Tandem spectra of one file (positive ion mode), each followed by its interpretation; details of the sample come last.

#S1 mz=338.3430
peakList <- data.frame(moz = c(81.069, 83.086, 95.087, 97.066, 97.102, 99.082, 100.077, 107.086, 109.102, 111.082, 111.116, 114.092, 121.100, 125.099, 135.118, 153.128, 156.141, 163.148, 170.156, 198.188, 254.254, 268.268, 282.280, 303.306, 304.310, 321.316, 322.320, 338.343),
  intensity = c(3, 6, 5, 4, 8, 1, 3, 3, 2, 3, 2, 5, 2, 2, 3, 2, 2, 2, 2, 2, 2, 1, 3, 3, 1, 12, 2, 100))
Likely formula C22H43NO ([M+H]+, ion C22H44NO+). Class: Fatty Acyls. Observed at 11.3 min.
Peaks:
- m/z 338.343 C22H44NO+ precursor
- m/z 321.316 C22H41O+ (loss of NH3)
- m/z 303.306 C22H39+ (loss of H2O + NH3)
- m/z 282.280 C18H36NO+ (loss of C4H8)
- m/z 163.148 C12H19+
- m/z 153.128 C10H17O+
- m/z 135.118 C10H15+
- m/z 121.100 C9H13+
- m/z 114.092 C6H12NO+
- m/z 111.116 C8H15+
- m/z 109.102 C8H13+
- m/z 107.086 C8H11+
- m/z 100.077 C5H10NO+
- m/z 97.102 C7H13+
- m/z 97.066 C6H9O+
- m/z 95.087 C7H11+
- m/z 83.086 C6H11+
- m/z 81.069 C6H9+

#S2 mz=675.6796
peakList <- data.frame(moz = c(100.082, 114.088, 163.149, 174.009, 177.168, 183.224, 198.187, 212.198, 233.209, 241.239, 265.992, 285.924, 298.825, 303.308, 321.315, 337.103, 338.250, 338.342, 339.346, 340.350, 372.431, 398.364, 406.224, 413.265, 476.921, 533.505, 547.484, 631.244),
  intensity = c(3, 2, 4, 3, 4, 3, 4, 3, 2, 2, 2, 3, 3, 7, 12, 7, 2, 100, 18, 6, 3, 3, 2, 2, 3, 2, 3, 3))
Possibly a dimer of the ion at 338.342. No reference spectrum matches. Ranked ion formulas (unconfirmed): C44H87N2O2+ (48% of fragment height). Observed at 11.4 min.

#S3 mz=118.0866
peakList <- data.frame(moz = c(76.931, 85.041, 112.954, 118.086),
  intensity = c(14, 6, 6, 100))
Ion formula probably C5H12NO2+. Observed at 11.1 min.

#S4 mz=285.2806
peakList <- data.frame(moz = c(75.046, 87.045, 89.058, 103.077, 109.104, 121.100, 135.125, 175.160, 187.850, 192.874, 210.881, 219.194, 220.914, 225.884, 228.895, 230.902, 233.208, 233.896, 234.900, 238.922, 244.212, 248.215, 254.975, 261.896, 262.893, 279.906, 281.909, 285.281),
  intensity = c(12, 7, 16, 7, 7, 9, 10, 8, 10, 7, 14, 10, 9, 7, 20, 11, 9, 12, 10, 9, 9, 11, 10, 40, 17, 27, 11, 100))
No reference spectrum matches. No confident formula. Small ions: 87.045 C4H7O2+. Observed at 11.1 min.

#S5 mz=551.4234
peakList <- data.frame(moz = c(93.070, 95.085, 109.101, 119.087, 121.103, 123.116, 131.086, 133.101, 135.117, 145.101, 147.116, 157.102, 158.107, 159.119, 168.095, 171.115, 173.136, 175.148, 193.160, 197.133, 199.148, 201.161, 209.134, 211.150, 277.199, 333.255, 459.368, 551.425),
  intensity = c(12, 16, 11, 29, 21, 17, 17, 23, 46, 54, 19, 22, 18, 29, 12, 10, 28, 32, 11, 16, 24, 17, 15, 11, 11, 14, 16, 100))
Ion formula probably C40H55O+. Class: Prenol lipids. Observed at 11.4 min.
Peaks:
- m/z 551.425 C40H55O+ precursor
- m/z 333.255 C25H33+
- m/z 211.150 C16H19+
- m/z 209.134 C16H17+
- m/z 199.148 C15H19+
- m/z 197.133 C15H17+
- m/z 193.160 C13H21O+
- m/z 175.148 C13H19+
- m/z 171.115 C13H15+
- m/z 157.102 C12H13+
- m/z 147.116 C11H15+
- m/z 145.101 C11H13+
- m/z 135.117 C10H15+
- m/z 133.101 C10H13+
- m/z 131.086 C10H11+
- m/z 123.116 C9H15+
- m/z 119.087 C9H11+
- m/z 109.101 C8H13+
- m/z 95.085 C7H11+
- m/z 93.070 C7H9+

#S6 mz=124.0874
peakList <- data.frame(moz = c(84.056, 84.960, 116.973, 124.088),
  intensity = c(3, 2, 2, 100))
Ion formula probably C6H10N3+. This scan alone may not settle the call. Observed at 11.3 min.

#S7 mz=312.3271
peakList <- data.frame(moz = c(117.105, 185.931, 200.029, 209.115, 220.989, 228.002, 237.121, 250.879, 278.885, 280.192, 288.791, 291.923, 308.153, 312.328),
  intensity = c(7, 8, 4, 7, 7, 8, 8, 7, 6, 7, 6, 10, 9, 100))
Ion formula probably C20H42NO+. This scan alone may not settle the call. Observed at 11.3 min.

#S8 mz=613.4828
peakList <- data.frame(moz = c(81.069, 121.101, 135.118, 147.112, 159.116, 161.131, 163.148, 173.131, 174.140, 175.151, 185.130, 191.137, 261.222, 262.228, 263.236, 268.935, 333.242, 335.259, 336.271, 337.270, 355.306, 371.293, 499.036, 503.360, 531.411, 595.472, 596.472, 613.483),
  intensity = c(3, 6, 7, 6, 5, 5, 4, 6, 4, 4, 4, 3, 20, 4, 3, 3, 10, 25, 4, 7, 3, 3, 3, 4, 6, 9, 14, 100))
Likely formula C39H64O5 ([M+H]+, ion C39H65O5+). Observed at 11.2 min.

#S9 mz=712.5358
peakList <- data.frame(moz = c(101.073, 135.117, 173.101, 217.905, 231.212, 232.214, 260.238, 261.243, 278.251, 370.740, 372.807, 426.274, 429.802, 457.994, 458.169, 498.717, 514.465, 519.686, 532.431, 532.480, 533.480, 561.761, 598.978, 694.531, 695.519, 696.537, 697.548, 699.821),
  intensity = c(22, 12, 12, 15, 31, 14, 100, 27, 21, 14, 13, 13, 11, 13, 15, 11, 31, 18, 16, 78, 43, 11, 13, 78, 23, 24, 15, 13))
Tentatively the lipid HexCer 34:3;O3 (C40H73NO9, [M+H]+). Observed at 11.1 min.

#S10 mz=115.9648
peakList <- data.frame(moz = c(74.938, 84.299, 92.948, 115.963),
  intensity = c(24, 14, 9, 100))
Reads as inorganic or metal-containing ion. This scan alone may not settle the call. Observed at 10.9 min.

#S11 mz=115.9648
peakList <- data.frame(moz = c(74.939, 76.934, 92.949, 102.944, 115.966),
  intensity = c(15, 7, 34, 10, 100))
Reads as inorganic or metal-containing ion. Observed at 11.5 min.

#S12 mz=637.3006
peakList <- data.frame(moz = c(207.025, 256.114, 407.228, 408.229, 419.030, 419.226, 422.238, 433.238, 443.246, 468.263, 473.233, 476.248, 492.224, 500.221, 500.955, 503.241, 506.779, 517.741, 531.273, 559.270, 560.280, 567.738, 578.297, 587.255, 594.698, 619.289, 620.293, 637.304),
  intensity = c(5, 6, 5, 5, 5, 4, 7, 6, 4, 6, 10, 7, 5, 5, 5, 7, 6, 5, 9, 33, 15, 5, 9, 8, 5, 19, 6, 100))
Ion formula probably C37H41N4O6+. This scan alone may not settle the call. Observed at 10.9 min.
Peaks:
- m/z 637.304 C37H41N4O6+ precursor
- m/z 619.289 C37H39N4O5+ (loss of H2O)
- m/z 578.297 C36H40N3O4+ (loss of CHNO2)
- m/z 559.270 C35H35N4O3+ (loss of C2H6O3)
- m/z 468.263 C30H34N3O2+
- m/z 407.228 C20H31N4O5+
- m/z 256.114 C19H14N+

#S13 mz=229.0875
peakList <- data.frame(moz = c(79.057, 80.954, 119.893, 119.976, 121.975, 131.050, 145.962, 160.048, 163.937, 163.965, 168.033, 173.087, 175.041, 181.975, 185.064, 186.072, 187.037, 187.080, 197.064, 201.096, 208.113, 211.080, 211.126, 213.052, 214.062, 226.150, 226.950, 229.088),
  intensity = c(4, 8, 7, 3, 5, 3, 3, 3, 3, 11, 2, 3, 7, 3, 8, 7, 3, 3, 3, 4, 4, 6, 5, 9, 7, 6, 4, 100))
Ion formula probably C14H13O3+. This scan alone may not settle the call. Observed at 11.2 min.

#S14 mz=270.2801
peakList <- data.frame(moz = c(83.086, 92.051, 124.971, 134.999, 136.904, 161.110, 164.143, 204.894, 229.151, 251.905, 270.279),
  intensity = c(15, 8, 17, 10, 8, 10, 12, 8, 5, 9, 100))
Ion formula probably C17H36NO+. This scan alone may not settle the call. Observed at 10.9 min.

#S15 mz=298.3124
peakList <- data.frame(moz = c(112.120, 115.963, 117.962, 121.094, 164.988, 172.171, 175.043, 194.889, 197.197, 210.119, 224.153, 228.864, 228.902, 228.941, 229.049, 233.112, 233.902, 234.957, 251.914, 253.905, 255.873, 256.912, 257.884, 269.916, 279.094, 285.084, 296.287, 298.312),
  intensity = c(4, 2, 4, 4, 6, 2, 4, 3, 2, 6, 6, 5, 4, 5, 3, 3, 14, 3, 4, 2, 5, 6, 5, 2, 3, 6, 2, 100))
Ion formula probably C19H40NO+. This scan alone may not settle the call. Observed at 11.1 min.

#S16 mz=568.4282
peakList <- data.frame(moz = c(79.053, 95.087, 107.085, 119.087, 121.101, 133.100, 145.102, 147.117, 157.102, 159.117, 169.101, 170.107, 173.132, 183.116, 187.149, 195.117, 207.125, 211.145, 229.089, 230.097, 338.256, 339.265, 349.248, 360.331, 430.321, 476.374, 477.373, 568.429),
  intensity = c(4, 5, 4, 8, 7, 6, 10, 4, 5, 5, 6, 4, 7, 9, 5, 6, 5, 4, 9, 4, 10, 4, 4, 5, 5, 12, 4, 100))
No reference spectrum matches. No confident formula. Small ions: 169.101 C13H13+, 159.117 C12H15+, 157.102 C12H13+, 147.117 C11H15+, 145.102 C11H13+, 121.101 C9H13+, 107.085 C8H11+, 95.087 C7H11+. Observed at 11.4 min.

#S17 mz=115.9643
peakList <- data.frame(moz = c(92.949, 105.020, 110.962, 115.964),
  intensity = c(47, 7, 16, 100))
Reads as inorganic or metal-containing ion. This scan alone may not settle the call. Observed at 11.0 min.

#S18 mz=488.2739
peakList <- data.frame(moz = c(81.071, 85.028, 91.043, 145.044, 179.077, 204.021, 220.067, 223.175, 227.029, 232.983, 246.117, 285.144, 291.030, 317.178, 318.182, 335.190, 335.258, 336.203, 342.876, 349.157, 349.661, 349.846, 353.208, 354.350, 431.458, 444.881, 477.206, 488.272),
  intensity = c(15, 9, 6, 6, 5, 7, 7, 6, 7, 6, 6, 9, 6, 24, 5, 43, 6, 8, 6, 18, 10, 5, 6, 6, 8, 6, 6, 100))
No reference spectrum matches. No confident formula. Small ions: 85.028 C4H5O2+, 81.071 C6H9+. Observed at 11.2 min.

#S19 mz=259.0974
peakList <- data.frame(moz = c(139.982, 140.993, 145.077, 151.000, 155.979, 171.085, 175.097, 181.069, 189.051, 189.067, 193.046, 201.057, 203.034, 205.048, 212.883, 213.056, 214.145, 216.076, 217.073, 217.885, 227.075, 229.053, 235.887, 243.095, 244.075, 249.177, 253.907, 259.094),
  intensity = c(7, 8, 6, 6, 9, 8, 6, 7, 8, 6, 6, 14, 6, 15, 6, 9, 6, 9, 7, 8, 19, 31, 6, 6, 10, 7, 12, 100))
Ion formula probably C15H15O4+. Observed at 11.4 min.

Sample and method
Organism or sample type: Citrus sinensis
Acquired on: maXis 4G
Study design: Citrus trees in groves affected by huanglongbing (HLB, citrus greening) were sampled for leaves, roots and budwood, and extracted with ethanol for untargeted metabolomics. The design compares tissues and disease ratings across rootstocks, scions and groves.
Preparation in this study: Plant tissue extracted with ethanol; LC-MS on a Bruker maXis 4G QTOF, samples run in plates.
Material: Budwood
Hlb disease rating: 1
Genotype: rootstock: Swingle
Health: Survivor
Strain: Hamlin
Data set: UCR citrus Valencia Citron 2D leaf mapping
